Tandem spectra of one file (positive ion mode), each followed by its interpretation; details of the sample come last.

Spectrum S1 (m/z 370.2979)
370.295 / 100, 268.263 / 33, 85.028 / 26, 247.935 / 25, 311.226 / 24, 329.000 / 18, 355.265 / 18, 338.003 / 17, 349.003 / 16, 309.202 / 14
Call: Best ion formula, uncertain: C21H40NO4+. A better scan would help confirm this. Some main peaks are unassigned, so the spectrum may be mixed. Retention 5.3 min.

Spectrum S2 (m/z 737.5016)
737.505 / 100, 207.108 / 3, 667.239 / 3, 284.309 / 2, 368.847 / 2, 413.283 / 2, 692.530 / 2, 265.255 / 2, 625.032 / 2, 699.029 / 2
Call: The ion is C36H74NaO13+. This ion alone may not settle the call. Retention 5.4 min.

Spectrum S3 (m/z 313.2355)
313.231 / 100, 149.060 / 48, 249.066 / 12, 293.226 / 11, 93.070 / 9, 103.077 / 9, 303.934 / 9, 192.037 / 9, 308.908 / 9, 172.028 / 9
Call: Small ions: 103.077 C5H11O2+, 93.070 C7H9+. Retention 5.5 min.

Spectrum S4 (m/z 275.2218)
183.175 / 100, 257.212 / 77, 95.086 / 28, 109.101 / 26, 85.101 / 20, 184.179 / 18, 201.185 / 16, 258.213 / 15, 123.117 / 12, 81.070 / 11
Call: Probably MG 12:0, C15H30O4, as [M+H]+. Confidence 0.90. Retention 5.6 min.

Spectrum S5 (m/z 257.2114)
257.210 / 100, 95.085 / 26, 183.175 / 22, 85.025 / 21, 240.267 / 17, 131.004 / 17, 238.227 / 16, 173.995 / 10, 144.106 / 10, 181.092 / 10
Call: Ion C15H29O3+, likely [M+H]+ of C15H28O3; structure open. Retention 5.6 min.

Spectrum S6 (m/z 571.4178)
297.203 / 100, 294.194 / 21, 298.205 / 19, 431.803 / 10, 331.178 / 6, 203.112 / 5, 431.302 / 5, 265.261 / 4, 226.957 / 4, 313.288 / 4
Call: The ion is C30H60NaO8+. A better scan would help confirm this. Confidence 0.96. Retention 5.6 min.

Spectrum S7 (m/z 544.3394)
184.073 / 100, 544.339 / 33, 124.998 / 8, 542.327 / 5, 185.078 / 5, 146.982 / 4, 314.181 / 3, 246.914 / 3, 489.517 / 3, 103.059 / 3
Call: Tentatively the lipid LPC 20:4 (C28H50NO7P, [M+H]+). A better scan would help confirm this. Confidence 0.54. Retention 5.7 min.

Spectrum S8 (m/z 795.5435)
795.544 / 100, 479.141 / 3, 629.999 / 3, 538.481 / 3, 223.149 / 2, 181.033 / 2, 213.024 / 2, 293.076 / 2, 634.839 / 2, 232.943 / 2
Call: The ion is C39H80NaO14+. This ion alone may not settle the call. Retention 5.7 min.

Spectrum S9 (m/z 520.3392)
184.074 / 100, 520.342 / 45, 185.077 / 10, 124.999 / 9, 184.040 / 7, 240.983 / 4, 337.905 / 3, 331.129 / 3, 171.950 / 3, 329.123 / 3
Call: Peaks explained: 184.074 C5H15NO4P+, 184.040 C11H6NO2+, 124.999 C2H6O4P+. Tentatively the lipid LPC 18:2 (C26H50NO7P, [M+H]+). Confidence 0.59. Retention 5.7 min.

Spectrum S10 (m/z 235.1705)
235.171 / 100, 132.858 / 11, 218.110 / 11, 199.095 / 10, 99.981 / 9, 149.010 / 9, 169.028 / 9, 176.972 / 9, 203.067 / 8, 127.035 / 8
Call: Best ion formula, uncertain: C15H23O2+. A better scan would help confirm this. Retention 5.7 min.

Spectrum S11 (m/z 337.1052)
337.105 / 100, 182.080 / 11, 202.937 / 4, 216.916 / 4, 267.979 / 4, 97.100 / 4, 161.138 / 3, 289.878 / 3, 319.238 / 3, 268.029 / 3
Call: Small ions: 97.100 C7H13+. Retention 5.8 min.

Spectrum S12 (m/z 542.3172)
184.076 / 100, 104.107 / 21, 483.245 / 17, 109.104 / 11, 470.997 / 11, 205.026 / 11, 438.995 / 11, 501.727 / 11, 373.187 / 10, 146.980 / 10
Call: The ion is C26H50NNaO7P+. A better scan would help confirm this. Confidence 0.91. Retention 5.9 min.

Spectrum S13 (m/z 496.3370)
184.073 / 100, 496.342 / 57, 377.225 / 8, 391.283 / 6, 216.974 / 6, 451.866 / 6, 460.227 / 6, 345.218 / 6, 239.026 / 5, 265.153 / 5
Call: The ion is C24H51NO7P+. A better scan would help confirm this. Confidence 0.95. Retention 5.9 min.

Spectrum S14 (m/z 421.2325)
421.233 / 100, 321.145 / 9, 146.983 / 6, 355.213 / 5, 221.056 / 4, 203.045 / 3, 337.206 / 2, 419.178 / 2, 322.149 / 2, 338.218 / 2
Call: Fragment formulas: 321.145 C12H27NaO6P+, 203.045 C6H13NaO4P+, 146.983 C2H5NaO4P+. Tentatively Tri(butoxyethyl)phosphate, CCCCOCCOP(=O)(OCCOCCCC)OCCOCCCC (C18H39O7P, [M+Na]+). Retention 6.0 min.

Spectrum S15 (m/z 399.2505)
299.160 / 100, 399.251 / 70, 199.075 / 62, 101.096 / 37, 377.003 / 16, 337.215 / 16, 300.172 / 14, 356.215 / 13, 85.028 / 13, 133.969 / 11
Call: Fragment formulas: 299.160 C12H28O6P+, 101.096 C6H13O+. Tentatively Tri(butoxyethyl)phosphate, CCCCOCCOP(=O)(OCCOCCCC)OCCOCCCC or a related isomer (C18H39O7P, [M+H]+). Confidence 0.70. Retention 6.0 min.
Structure candidates for C18H39O7P [M+H]+, most likely first: 57% Tri(butoxyethyl)phosphate, CCCCOCCOP(=O)(OCCOCCCC)OCCOCCCC | 11% tris[1-(2-methylpropoxy)ethyl] phosphate, CC(C)COC(C)OP(=O)(OC(C)OCC(C)C)OC(C)OCC(C)C | 32% other

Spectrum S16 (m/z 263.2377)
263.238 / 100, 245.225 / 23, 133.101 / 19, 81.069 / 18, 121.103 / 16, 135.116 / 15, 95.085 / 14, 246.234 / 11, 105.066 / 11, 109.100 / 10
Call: The ion is C18H31O+. Retention 6.0 min.

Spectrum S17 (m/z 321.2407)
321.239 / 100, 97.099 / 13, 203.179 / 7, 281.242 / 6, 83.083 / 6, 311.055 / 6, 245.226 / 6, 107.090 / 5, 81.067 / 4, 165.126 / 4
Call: Not annotated. Retention 6.0 min.

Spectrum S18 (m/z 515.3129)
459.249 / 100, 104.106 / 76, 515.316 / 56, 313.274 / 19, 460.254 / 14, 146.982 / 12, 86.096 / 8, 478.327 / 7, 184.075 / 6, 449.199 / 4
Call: Losses from the precursor: C4H8 to 459.249. Small ions: 104.106 C5H14NO+, 86.096 C5H12N+. Often a marker: 104.106 (choline); isomers are possible. Retention 6.1 min.

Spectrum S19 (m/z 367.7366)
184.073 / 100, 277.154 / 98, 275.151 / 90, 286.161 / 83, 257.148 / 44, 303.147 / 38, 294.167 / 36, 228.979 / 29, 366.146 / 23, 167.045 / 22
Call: Unknown. Retention 6.1 min.

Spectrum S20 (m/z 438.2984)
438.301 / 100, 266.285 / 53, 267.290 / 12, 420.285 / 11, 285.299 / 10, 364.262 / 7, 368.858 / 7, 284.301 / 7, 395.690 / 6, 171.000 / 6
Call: Peaks explained: 420.285 C21H43NO5P+, 364.262 C18H39NO4P+, 266.285 C18H36N+. Tentatively the lipid LPE O-16:1 (C21H44NO6P, [M+H]+). Confidence 0.59. Retention 6.2 min.

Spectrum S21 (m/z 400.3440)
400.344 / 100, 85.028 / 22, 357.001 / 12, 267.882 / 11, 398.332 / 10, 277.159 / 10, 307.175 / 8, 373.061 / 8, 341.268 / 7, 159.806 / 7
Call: Peaks explained: 341.268 C20H37O4+, 85.028 C4H5O2+. Best ion formula, uncertain: C23H46NO4+. Retention 6.2 min.

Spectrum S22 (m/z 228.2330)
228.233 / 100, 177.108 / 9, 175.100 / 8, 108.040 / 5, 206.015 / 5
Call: Best ion formula, uncertain: C14H30NO+. A better scan would help confirm this. Retention 6.2 min.

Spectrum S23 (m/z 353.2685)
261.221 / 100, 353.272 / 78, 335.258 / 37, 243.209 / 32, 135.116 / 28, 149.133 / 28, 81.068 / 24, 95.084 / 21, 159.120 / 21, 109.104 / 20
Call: Losses from the precursor: H2O to 335.258. Small ions: 149.133 C11H17+. Retention 6.3 min.

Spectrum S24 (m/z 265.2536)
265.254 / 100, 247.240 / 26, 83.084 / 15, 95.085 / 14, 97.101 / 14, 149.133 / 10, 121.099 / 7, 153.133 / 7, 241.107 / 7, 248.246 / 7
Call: Fragment formulas: 149.133 C11H17+, 97.101 C7H13+, 95.085 C7H11+. The ion is C18H33O+. Retention 6.3 min.

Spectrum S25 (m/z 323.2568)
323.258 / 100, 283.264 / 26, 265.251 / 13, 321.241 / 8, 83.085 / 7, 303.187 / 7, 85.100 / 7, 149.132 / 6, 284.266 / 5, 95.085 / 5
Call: Main product ions: 265.251 C18H33O+, 83.085 C6H11+. Best ion formula, uncertain: C20H35O3+. Confidence 0.67. Retention 6.3 min.
Structure candidates for C20H34O3 [M+H]+, most likely first: 8% oxiren-2-yl (Z)-octadec-9-enoate, CCCCCCCCC=CCCCCCCCC(=O)OC1=CO1 | 3% [(E)-dec-4-enoyl] (E)-dec-4-enoate, CCCCCC=CCCC(=O)OC(=O)CCC=CCCCCC | 89% other

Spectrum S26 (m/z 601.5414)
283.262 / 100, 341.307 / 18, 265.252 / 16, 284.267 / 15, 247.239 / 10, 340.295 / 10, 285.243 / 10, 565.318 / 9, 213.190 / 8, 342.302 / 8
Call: Peaks explained: 341.307 C21H41O3+, 285.243 C17H33O3+, 283.262 C18H35O2+, 265.252 C18H33O+. Best ion formula, uncertain: C36H73O6+. Confidence 0.83. Retention 6.4 min.

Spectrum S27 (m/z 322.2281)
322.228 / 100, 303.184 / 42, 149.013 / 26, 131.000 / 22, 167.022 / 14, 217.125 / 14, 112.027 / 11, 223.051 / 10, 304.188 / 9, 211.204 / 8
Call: No confident match or formula. Retention 6.4 min.

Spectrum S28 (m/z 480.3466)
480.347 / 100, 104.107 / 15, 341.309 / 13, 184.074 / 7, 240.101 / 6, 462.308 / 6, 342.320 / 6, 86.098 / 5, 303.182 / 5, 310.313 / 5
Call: Peaks explained: 184.074 C5H15NO4P+, 104.107 C5H14NO+. Tentatively the lipid LPC O-16:1 (C24H50NO6P, [M+H]+). Retention 6.4 min.

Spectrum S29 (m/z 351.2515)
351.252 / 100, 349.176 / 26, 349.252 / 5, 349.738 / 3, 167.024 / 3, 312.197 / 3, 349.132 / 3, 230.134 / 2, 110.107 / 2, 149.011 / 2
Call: The ion is C19H36NaO4+. This ion alone may not settle the call. Retention 6.4 min.

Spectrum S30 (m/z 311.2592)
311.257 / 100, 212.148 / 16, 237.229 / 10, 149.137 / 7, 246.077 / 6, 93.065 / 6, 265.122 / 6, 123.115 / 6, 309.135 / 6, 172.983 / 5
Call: The ion is C19H35O3+. A better scan would help confirm this. Retention 6.5 min.

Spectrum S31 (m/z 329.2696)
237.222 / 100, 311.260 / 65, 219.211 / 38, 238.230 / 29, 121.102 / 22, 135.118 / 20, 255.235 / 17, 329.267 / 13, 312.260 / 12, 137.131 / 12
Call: Fragment formulas: 311.260 C19H35O3+, 237.222 C16H29O+, 219.211 C16H27+, 121.102 C9H13+. Probably MG 16:1, C19H36O4, as [M+H]+. Confidence 0.74. Retention 6.5 min.

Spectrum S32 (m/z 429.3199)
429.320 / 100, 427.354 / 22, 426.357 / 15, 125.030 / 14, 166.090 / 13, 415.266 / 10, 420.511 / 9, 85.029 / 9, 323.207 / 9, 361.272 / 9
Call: Small ions: 85.029 C4H5O2+. Retention 6.5 min.

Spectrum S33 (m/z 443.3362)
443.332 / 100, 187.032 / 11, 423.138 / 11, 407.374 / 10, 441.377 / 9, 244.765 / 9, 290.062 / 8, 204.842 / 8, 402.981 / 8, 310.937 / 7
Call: Best ion formula, uncertain: C23H48NaO6+. This ion alone may not settle the call. Retention 6.6 min.

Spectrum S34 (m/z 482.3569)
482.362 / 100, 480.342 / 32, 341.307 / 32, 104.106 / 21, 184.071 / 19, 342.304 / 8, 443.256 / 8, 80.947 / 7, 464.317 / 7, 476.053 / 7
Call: The ion is C24H53NO6P+. A better scan would help confirm this. Retention 6.6 min.

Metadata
Organism or sample type: Homo sapiens
MS platform: impact
Method: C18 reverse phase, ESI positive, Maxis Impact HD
Extract: ethanol-water (9:1)
Time: day 2
Clinical group: healthy
Material: feces
Data set: Malawi Legume Study
Keywords: Stool, metabolomics
